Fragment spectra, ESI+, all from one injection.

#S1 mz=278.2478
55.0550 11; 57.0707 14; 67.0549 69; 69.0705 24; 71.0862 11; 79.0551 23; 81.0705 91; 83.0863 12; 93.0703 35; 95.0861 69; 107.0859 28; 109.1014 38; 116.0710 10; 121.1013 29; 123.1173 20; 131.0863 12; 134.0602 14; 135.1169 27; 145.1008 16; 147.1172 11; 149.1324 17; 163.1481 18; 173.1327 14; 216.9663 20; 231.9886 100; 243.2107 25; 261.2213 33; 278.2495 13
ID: Composition C18H32NO+; not identified further. RT 451 s.
Peak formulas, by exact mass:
  278.2495 precursor
  261.2213 C18H29O+ (NH3 lost)
  243.2107 C18H27+ (H2O + NH3 lost)
  163.1481 C12H19+
  149.1324 C11H17+
  147.1172 C11H15+
  145.1008 C11H13+
  135.1169 C10H15+
  131.0863 C10H11+
  123.1173 C9H15+
  121.1013 C9H13+
  109.1014 C8H13+
  107.0859 C8H11+
  95.0861 C7H11+
  93.0703 C7H9+
  83.0863 C6H11+
  81.0705 C6H9+
  79.0551 C6H7+
  71.0862 C5H11+
  69.0705 C5H9+
  67.0549 C5H7+
  57.0707 C4H9+
  55.0550 C4H7+

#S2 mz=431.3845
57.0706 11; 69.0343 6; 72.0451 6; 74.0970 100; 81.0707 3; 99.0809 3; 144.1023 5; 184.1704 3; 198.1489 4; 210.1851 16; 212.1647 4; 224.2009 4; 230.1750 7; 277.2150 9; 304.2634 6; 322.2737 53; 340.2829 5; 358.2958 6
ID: Low-mass fragments fit 144.1023 C7H14NO2+, 74.0970 C4H12N+, 72.0451 C3H6NO+, 57.0706 C4H9+. No confident formula. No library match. RT 449 s.

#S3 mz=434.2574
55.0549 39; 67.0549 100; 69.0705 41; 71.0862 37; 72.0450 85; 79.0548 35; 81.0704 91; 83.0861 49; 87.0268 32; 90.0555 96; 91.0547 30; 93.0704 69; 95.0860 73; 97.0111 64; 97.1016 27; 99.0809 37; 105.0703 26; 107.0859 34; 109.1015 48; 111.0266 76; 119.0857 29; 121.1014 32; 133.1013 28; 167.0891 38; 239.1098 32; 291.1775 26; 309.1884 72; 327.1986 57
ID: Best ion formula, uncertain: C21H40NO6S+. RT 469 s.
Peak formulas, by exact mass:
  309.1884 C18H29O2S+
  167.0891 C10H15S+
  133.1013 C10H13+
  121.1014 C9H13+
  119.0857 C9H11+
  111.0266 C6H7S+
  109.1015 C8H13+
  107.0859 C8H11+
  105.0703 C8H9+
  99.0809 C6H11O+
  97.1016 C7H13+
  97.0111 C5H5S+
  95.0860 C7H11+
  93.0704 C7H9+
  91.0547 C7H7+
  90.0555 C3H8NO2+
  87.0268 C4H7S+
  83.0861 C6H11+
  81.0704 C6H9+
  79.0548 C6H7+
  72.0450 C3H6NO+
  71.0862 C5H11+
  69.0705 C5H9+
  67.0549 C5H7+
  55.0549 C4H7+

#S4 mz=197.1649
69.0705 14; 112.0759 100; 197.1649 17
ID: [M+H]+ of C11H20N2O, probably di(piperidin-1-yl)methanone, O=C(N1CCCCC1)N1CCCCC1. RT 442 s.
Structure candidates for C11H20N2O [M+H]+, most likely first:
  di(piperidin-1-yl)methanone, O=C(N1CCCCC1)N1CCCCC1 (0.75)
  something else (0.25)
Peak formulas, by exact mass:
  197.1649 precursor
  112.0759 C6H10NO+ (C5H11N lost)
  69.0705 C5H9+

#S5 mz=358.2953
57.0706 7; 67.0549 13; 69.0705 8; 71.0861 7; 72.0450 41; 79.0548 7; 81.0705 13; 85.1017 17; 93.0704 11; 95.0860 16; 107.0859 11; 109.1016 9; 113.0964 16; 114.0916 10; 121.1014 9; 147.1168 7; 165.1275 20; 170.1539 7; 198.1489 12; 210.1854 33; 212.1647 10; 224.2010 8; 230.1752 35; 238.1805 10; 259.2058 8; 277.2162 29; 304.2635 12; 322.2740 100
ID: Composition C20H40NO4+; not identified further. RT 462 s.
Peak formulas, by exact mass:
  304.2635 C20H34NO+ (3 H2O lost)
  277.2162 C18H29O2+ (C2H11NO2 lost)
  259.2058 C18H27O+ (C2H13NO3 lost)
  230.1752 C12H24NO3+
  224.2010 C14H26NO+
  212.1647 C12H22NO2+
  210.1854 C13H24NO+
  198.1489 C11H20NO2+
  170.1539 C10H20NO+
  165.1275 C11H17O+
  147.1168 C11H15+
  121.1014 C9H13+
  114.0916 C6H12NO+
  113.0964 C7H13O+
  109.1016 C8H13+
  107.0859 C8H11+
  95.0860 C7H11+
  93.0704 C7H9+
  85.1017 C6H13+
  81.0705 C6H9+
  79.0548 C6H7+
  72.0450 C3H6NO+
  71.0861 C5H11+
  69.0705 C5H9+
  67.0549 C5H7+
  57.0706 C4H9+

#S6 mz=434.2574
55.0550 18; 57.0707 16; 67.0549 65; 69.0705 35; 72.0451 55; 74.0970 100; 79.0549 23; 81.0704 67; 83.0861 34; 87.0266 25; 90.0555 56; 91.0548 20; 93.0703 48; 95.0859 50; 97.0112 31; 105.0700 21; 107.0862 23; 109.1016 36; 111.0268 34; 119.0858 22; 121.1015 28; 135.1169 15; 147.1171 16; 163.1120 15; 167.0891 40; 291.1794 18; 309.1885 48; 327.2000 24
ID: Best ion formula, uncertain: C21H40NO6S+. RT 462 s.
Peak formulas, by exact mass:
  327.2000 C18H31O3S+
  309.1885 C18H29O2S+
  291.1794 C18H27OS+
  167.0891 C10H15S+
  163.1120 C11H15O+
  147.1171 C11H15+
  135.1169 C10H15+
  121.1015 C9H13+
  119.0858 C9H11+
  111.0268 C6H7S+
  109.1016 C8H13+
  107.0862 C8H11+
  105.0700 C8H9+
  97.0112 C5H5S+
  95.0859 C7H11+
  93.0703 C7H9+
  91.0548 C7H7+
  90.0555 C3H8NO2+
  87.0266 C4H7S+
  83.0861 C6H11+
  81.0704 C6H9+
  79.0549 C6H7+
  74.0970 C4H12N+
  72.0451 C3H6NO+
  69.0705 C5H9+
  67.0549 C5H7+
  57.0707 C4H9+
  55.0550 C4H7+

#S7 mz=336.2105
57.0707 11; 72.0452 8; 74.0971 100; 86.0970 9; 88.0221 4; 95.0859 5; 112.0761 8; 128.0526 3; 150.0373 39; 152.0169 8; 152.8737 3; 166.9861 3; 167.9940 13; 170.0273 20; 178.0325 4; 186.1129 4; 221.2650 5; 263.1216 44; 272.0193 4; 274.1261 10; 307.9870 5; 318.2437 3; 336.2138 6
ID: C18H30N3OS+; most likely C18H29N3OS as [M+H]+. No structure assigned. RT 447 s.
Structure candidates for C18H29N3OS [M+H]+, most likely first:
  CCN(CC)CCCCCCNc1cc(OC)cc2scnc12 (0.34)
  1-(4-acetylphenyl)-3-[5-(diethylamino)pentan-2-yl]thiourea, CCN(CC)CCCC(C)NC(=S)Nc1ccc(C(C)=O)cc1 (0.17)
  CC(C)CN1C2CCCC1CC(NC(=S)NCc1ccco1)C2 (0.04)
  CCC1CN(CC(=O)NCCN(CC)CC)c2ccccc2S1 (0.03)
  something else (0.42)
Peak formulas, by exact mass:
  336.2138 precursor
  263.1216 C14H19N2OS+ (C4H11N lost)
  178.0325 C9H8NOS+
  152.0169 C7H6NOS+
  150.0373 C8H8NS+
  112.0761 C6H10NO+
  95.0859 C7H11+
  86.0970 C5H12N+
  74.0971 C4H12N+
  72.0452 C3H6NO+
  57.0707 C4H9+

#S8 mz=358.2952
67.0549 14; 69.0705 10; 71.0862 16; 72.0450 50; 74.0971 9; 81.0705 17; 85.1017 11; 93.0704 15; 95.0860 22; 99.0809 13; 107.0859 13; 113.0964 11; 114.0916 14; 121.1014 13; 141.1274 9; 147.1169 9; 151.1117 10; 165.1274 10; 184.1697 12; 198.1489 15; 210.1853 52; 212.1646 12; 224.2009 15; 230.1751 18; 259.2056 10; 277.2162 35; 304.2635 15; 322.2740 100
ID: Composition C20H40NO4+; not identified further. RT 456 s.
Peak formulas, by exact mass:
  304.2635 C20H34NO+ (3 H2O lost)
  277.2162 C18H29O2+ (C2H11NO2 lost)
  259.2056 C18H27O+ (C2H13NO3 lost)
  230.1751 C12H24NO3+
  224.2009 C14H26NO+
  212.1646 C12H22NO2+
  210.1853 C13H24NO+
  198.1489 C11H20NO2+
  184.1697 C11H22NO+
  165.1274 C11H17O+
  151.1117 C10H15O+
  147.1169 C11H15+
  141.1274 C9H17O+
  121.1014 C9H13+
  114.0916 C6H12NO+
  113.0964 C7H13O+
  107.0859 C8H11+
  99.0809 C6H11O+
  95.0860 C7H11+
  93.0704 C7H9+
  85.1017 C6H13+
  81.0705 C6H9+
  74.0971 C4H12N+
  72.0450 C3H6NO+
  71.0862 C5H11+
  69.0705 C5H9+
  67.0549 C5H7+

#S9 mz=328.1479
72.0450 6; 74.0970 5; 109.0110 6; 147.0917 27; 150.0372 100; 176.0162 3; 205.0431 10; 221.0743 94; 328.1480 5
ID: C18H22N3OS+; most likely C18H21N3OS as [M+H]+. No structure assigned. RT 463 s.
Peak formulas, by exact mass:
  328.1480 precursor
  221.0743 C11H13N2OS+
  205.0431 C10H9N2OS+
  150.0372 C8H8NS+
  147.0917 C9H11N2+
  109.0110 C6H5S+
  74.0970 C4H12N+
  72.0450 C3H6NO+

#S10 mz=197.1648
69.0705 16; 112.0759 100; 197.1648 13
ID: [M+H]+ of C11H20N2O, probably di(piperidin-1-yl)methanone, O=C(N1CCCCC1)N1CCCCC1. RT 436 s.
Structure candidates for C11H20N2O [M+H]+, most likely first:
  di(piperidin-1-yl)methanone, O=C(N1CCCCC1)N1CCCCC1 (0.75)
  something else (0.25)
Peak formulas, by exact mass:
  197.1648 precursor
  112.0759 C6H10NO+ (C5H11N lost)
  69.0705 C5H9+

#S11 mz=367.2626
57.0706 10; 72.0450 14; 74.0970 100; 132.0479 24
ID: Low-mass fragments fit 74.0970 C4H12N+, 72.0450 C3H6NO+, 57.0706 C4H9+. No confident formula. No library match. RT 467 s.

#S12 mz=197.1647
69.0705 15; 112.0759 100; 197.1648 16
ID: [M+H]+ of C11H20N2O, probably di(piperidin-1-yl)methanone, O=C(N1CCCCC1)N1CCCCC1. RT 430 s.
Structure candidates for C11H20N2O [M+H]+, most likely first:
  di(piperidin-1-yl)methanone, O=C(N1CCCCC1)N1CCCCC1 (0.75)
  something else (0.25)
Peak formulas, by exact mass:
  197.1648 precursor
  112.0759 C6H10NO+ (C5H11N lost)
  69.0705 C5H9+

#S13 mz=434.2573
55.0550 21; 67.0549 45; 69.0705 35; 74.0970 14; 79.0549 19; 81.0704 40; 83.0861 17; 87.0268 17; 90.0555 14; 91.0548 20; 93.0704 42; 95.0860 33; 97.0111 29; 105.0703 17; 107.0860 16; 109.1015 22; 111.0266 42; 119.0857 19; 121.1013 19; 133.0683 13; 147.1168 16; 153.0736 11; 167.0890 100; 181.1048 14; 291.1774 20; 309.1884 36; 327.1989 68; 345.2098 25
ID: Best ion formula, uncertain: C21H40NO6S+. RT 456 s.
Peak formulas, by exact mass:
  345.2098 C18H33O4S+ (C3H7NO2 lost)
  309.1884 C18H29O2S+
  181.1048 C11H17S+
  167.0890 C10H15S+
  153.0736 C9H13S+
  147.1168 C11H15+
  133.0683 C6H13OS+
  121.1013 C9H13+
  119.0857 C9H11+
  111.0266 C6H7S+
  109.1015 C8H13+
  107.0860 C8H11+
  105.0703 C8H9+
  97.0111 C5H5S+
  95.0860 C7H11+
  93.0704 C7H9+
  91.0548 C7H7+
  90.0555 C3H8NO2+
  87.0268 C4H7S+
  83.0861 C6H11+
  81.0704 C6H9+
  79.0549 C6H7+
  74.0970 C4H12N+
  69.0705 C5H9+
  67.0549 C5H7+
  55.0550 C4H7+

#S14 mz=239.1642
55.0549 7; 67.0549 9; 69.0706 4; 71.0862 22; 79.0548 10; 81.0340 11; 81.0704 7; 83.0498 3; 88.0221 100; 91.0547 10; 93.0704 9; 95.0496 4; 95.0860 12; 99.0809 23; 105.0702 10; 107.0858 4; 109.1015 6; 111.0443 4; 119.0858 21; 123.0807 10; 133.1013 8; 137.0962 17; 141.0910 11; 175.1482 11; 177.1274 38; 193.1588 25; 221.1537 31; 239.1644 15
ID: Composition C14H23O3+; not identified further. RT 445 s.
Peak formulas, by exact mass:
  239.1644 precursor
  221.1537 C14H21O2+ (H2O lost)
  193.1588 C13H21O+ (CH2O2 lost)
  177.1274 C12H17O+ (C2H6O2 lost)
  175.1482 C13H19+ (CH2O2 + H2O lost)
  141.0910 C8H13O2+ (C6H10O lost)
  137.0962 C9H13O+
  133.1013 C10H13+
  123.0807 C8H11O+
  119.0858 C9H11+
  111.0443 C6H7O2+
  109.1015 C8H13+
  105.0702 C8H9+
  99.0809 C6H11O+
  95.0860 C7H11+
  95.0496 C6H7O+
  93.0704 C7H9+
  91.0547 C7H7+
  81.0704 C6H9+
  81.0340 C5H5O+
  79.0548 C6H7+
  71.0862 C5H11+
  67.0549 C5H7+
  55.0549 C4H7+

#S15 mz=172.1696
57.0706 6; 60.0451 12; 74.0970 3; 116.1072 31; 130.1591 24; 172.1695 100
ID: [M+H]+ of C10H21NO, probably N,N-Dibutylacetamide, CCCCN(CCCC)C(C)=O. RT 452 s.
Structure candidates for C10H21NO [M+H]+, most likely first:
  N,N-Dibutylacetamide, CCCCN(CCCC)C(C)=O (0.71)
  something else (0.29)
Peak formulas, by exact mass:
  172.1695 precursor
  130.1591 C8H20N+ (C2H2O lost)
  116.1072 C6H14NO+ (C4H8 lost)
  74.0970 C4H12N+ (C6H10O lost)
  60.0451 C2H6NO+
  57.0706 C4H9+

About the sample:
Instrument: Q Exactive HF
Preparation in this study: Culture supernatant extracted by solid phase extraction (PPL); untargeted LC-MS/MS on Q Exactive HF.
Material: culture supernatant
Extract: solid phase extraction (PPL)
Project: Iron Oxidizing Bacteria Exo-Metabolomics
Keywords: Non-targeted Metabolomics, Iron Oxidizing Bacteria, Exo-Metabolome
MassIVE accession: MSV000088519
